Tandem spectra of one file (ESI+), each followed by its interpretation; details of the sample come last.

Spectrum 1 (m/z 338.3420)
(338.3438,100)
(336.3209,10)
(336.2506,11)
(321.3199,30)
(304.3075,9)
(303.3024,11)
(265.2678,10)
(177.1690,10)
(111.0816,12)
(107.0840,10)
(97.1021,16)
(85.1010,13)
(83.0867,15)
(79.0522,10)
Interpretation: Composition C22H44NO+; not identified further. Retention 8.7 min.

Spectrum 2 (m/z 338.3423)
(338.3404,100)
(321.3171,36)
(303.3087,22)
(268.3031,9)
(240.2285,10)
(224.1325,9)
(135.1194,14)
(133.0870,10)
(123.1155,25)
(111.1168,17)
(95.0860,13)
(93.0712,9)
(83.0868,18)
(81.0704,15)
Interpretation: Probably FA 22:1 amide, C22H43NO, as [M+H]+. Retention 8.7 min.

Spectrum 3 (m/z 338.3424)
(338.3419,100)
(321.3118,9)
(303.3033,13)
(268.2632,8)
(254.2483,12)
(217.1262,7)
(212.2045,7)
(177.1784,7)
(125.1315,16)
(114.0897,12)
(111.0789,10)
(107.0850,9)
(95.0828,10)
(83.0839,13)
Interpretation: Probably FA 22:1 amide, C22H43NO, as [M+H]+. Retention 8.7 min.

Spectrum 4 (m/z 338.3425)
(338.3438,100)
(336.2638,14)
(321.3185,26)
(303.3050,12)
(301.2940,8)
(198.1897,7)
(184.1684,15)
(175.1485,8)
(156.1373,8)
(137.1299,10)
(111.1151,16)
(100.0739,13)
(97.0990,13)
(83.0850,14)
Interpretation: Composition C22H44NO+; not identified further. Retention 8.7 min.

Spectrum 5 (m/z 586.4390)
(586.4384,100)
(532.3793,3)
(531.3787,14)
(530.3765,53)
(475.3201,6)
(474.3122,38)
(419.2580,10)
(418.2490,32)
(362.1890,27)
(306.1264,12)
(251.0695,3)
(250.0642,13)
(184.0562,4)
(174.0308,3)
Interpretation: C36H61NO3P+; most likely C36H60NO3P as [M+H]+. No structure assigned. Confidence 0.80. Retention 8.7 min.
Peaks:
586.4384: precursor
530.3765: C32H53NO3P+
475.3201: C28H46NO3P+•
474.3122: C28H45NO3P+
419.2580: C24H38NO3P+•
418.2490: C24H37NO3P+
362.1890: C20H29NO3P+
174.0308: C6H9NO3P+
Structure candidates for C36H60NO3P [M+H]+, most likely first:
CCCCN(CCCC)P(=O)(Oc1ccc(C(C)(C)C)cc1C(C)(C)C)Oc1ccc(C(C)(C)C)cc1C(C)(C)C (in silico) 0.11
CC(C)(C)c1cc(C(C)(C)C)c(OP(N)(=O)Oc2c(C(C)(C)C)cc(C(C)(C)C)cc2C(C)(C)C)c(C(C)(C)C)c1 (in silico) 0.03
other 0.86

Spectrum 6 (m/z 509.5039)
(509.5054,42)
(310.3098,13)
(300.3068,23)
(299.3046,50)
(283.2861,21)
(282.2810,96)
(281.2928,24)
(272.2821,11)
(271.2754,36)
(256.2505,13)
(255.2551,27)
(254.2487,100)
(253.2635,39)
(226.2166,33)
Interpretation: Likely N-[2-(tetradecanoylamino)ethyl]hexadecanamide, CCCCCCCCCCCCCCCC(=O)NCCNC(=O)CCCCCCCCCCCCC or a close isomer (C32H64N2O2, [M+H]+). Confidence 0.75. Retention 8.7 min.
Peaks:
509.5054: precursor
310.3098: C20H40NO+
299.3046: C18H39N2O+
271.2754: C16H35N2O+
254.2487: C16H32NO+
253.2635: C16H33N2+
226.2166: C14H28NO+
Structure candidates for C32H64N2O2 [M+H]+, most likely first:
N-[2-(tetradecanoylamino)ethyl]hexadecanamide, CCCCCCCCCCCCCCCC(=O)NCCNC(=O)CCCCCCCCCCCCC 0.75
other 0.25

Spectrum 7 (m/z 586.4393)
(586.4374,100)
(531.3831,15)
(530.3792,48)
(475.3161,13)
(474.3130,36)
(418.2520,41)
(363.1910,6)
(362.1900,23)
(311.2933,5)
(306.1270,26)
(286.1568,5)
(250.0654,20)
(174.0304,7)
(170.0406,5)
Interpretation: C36H61NO3P+; most likely C36H60NO3P as [M+H]+. No structure assigned. Retention 8.7 min.

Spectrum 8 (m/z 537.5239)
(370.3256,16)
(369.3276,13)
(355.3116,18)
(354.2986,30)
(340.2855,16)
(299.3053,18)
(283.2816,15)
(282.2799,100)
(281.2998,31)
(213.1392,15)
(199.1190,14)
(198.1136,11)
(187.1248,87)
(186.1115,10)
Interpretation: Unknown. Retention 8.5 min.

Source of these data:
Acquired on: maXis
Study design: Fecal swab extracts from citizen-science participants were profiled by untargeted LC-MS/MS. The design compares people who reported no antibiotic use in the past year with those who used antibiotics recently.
Run type: blank
Method: RP C18 LC-MS/MS positive, maXis qTOF
Title: AMG 500 antibiotics 09222016
Tags: Fecal, American Gut, antibiotic
